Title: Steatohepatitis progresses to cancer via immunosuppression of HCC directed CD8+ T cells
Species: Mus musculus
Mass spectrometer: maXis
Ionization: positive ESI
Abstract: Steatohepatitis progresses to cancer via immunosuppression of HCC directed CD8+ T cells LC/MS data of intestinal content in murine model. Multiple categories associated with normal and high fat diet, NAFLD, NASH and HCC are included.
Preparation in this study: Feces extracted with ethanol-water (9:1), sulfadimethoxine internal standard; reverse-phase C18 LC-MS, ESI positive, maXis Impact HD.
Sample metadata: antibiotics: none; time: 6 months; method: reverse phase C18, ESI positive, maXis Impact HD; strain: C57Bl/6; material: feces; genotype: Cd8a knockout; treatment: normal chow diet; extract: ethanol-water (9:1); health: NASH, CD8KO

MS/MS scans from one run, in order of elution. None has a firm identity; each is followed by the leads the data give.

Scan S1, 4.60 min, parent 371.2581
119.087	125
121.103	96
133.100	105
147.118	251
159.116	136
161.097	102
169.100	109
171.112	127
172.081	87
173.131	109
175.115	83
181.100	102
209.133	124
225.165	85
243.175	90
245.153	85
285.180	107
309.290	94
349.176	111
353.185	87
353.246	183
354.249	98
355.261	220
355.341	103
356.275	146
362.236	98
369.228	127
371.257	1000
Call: Best ion formula, uncertain: C24H35O3+. May be an in-source fragment.

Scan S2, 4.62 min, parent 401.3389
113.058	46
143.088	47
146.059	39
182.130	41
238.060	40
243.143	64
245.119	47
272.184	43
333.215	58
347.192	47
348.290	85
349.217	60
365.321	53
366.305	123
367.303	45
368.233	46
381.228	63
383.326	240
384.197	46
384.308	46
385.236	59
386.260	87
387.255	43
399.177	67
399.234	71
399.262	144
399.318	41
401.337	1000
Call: The ion is C22H45N2O4+. This scan alone may not settle the call.

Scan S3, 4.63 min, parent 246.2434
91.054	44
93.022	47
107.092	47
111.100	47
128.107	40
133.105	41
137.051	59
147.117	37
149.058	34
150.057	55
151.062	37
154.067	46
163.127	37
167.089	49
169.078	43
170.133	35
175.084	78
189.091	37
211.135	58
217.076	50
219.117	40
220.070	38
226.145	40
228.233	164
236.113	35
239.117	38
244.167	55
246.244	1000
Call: Best ion formula, uncertain: C14H32NO2+.

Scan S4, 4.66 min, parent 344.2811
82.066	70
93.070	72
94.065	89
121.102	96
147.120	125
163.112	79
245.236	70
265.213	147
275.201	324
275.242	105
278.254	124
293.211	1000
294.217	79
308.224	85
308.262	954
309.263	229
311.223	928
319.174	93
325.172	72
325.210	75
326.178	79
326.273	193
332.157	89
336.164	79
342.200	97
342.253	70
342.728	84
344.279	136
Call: Best ion formula, uncertain: C19H38NO4+. Some main peaks are unassigned, so the spectrum may be mixed.

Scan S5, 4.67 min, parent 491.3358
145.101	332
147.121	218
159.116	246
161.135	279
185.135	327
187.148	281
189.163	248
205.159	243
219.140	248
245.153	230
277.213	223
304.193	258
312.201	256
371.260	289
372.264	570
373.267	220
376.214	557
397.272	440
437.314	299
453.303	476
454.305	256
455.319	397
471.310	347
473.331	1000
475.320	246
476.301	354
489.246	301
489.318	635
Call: Best ion formula, uncertain: C29H47O6+.

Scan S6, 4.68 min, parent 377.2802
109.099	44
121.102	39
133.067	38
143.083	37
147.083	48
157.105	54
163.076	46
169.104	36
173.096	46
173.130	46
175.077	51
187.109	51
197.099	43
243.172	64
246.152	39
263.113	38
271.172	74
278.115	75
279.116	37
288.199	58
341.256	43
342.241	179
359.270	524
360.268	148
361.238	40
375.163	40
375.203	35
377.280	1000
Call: Likely formula C22H36N2O3 ([M+H]+, ion C22H37N2O3+). Confidence 0.77.
Fragment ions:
121.102 C9H13+
143.083 C6H11N2O2+
163.076 C10H11O2+
173.096 C12H13O+
173.130 C8H17N2O2+
187.109 C8H15N2O3+
243.172 C12H23N2O3+
342.241 C22H32NO2+ (loss of H2O + NH3)
359.270 C22H35N2O2+ (loss of H2O)
377.280 C22H37N2O3+ (precursor)

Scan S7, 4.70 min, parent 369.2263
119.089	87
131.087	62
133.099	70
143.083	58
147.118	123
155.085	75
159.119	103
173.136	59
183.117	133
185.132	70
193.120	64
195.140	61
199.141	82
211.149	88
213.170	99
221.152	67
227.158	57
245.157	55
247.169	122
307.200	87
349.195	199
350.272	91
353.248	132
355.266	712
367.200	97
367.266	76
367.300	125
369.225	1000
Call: The ion is C18H34NaO6+. This ion alone may not settle the call.

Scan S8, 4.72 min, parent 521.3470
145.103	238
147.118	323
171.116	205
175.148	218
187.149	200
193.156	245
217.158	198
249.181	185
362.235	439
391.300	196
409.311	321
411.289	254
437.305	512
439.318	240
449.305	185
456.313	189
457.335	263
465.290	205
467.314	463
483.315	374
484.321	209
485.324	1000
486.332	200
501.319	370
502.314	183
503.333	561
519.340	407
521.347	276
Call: Best ion formula, uncertain: C30H49O7+. Confidence 0.83.
Fragment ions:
145.103 C11H13+
147.118 C11H15+
171.116 C13H15+
175.148 C13H19+
187.149 C14H19+
217.158 C15H21O+
391.300 C28H39O+
409.311 C28H41O2+
411.289 C27H39O3+
437.305 C29H41O3+ (loss of CH8O4)
439.318 C29H43O3+ (loss of CH6O4)
449.305 C30H41O3+ (loss of H8O4)
457.335 C29H45O4+ (loss of CH2O2 + H2O)
467.314 C30H43O4+ (loss of 3 H2O)
485.324 C30H45O5+ (loss of 2 H2O)

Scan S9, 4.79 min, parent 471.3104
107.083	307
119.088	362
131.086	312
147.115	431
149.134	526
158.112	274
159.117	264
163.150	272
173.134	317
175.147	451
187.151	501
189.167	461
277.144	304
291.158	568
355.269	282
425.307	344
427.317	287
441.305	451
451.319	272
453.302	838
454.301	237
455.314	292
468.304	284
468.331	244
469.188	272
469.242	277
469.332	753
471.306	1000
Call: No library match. No confident formula. Losses from the precursor: H2O to 453.302, CH2O2 to 425.307. Small ions: 173.134 C13H17+, 131.086 C10H11+.

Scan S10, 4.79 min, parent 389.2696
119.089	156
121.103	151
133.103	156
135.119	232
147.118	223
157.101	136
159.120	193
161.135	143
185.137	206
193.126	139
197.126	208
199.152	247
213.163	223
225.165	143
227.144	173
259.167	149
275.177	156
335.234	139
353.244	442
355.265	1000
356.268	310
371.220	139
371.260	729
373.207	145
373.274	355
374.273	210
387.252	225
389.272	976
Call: The ion is C24H37O4+. This scan alone may not settle the call.

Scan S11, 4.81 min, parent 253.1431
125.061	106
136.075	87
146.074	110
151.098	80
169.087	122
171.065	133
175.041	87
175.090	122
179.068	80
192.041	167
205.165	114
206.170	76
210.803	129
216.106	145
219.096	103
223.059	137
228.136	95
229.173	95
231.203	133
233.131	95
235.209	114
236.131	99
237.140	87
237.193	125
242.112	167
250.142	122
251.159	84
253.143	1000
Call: Best ion formula, uncertain: C12H22NaO4+. This ion alone may not settle the call. Some main peaks are unassigned, so the spectrum may be mixed.

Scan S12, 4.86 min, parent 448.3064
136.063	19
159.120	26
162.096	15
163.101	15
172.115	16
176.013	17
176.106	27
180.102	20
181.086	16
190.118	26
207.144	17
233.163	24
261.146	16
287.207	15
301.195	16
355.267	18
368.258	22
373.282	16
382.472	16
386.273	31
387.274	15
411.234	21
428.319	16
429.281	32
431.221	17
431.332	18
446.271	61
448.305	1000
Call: Best ion formula, uncertain: C26H42NO5+. This scan alone may not settle the call.

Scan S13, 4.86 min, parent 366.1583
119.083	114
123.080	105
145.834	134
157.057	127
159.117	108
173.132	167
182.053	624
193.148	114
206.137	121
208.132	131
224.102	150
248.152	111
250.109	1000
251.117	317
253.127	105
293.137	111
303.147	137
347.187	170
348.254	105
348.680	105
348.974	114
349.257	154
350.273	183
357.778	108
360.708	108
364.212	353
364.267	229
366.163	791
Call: The ion is C16H24N5O3S+. This scan alone may not settle the call.

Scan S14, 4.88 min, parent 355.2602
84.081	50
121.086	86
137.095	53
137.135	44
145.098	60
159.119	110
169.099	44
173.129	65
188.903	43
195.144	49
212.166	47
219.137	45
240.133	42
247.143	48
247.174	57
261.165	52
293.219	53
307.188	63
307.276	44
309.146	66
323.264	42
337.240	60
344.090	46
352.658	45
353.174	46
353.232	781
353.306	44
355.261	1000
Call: Best ion formula, uncertain: C22H36NaO2+. This scan alone may not settle the call.

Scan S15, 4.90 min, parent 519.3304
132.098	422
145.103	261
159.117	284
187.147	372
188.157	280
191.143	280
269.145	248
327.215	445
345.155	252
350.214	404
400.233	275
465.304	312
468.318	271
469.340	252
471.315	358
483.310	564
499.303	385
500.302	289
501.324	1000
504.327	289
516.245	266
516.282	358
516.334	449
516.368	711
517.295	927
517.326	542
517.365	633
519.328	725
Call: The ion is C30H47O7+. This scan alone may not settle the call.

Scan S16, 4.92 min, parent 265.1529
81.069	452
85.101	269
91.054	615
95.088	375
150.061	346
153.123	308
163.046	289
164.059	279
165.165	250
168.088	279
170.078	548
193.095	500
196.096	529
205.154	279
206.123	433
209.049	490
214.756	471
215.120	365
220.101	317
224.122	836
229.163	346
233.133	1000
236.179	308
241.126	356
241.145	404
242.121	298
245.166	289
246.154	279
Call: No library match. No confident formula. Small ions: 85.101 C6H13+.

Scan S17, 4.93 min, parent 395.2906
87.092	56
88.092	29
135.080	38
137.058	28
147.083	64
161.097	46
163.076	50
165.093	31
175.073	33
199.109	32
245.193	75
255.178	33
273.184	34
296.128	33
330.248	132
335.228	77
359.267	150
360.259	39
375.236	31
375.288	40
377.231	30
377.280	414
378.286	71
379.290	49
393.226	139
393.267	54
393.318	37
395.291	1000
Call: Best ion formula, uncertain: C22H39N2O4+. This scan alone may not settle the call. Confidence 0.87.
Fragment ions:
87.092 C4H11N2+
135.080 C9H11O+
161.097 C11H13O+
163.076 C10H11O2+
175.073 C6H11N2O4+
199.109 C9H15N2O3+
359.267 C22H35N2O2+ (loss of 2 H2O)
377.280 C22H37N2O3+ (loss of H2O)
395.291 C22H39N2O4+ (precursor)

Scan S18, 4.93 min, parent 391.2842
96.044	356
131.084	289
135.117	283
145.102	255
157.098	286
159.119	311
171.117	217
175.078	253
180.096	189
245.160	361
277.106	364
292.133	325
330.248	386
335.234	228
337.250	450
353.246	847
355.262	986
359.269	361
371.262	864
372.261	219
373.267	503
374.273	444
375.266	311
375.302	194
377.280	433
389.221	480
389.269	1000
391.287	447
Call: The ion is C24H39O4+. Some main peaks are unassigned, so the spectrum may be mixed.

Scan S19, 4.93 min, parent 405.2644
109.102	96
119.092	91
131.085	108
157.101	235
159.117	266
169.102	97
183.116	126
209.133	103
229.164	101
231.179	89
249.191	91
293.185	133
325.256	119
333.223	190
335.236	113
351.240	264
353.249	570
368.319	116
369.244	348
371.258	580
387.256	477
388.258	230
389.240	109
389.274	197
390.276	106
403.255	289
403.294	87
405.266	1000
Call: Likely formula C24H36O5 ([M+H]+, ion C24H37O5+).
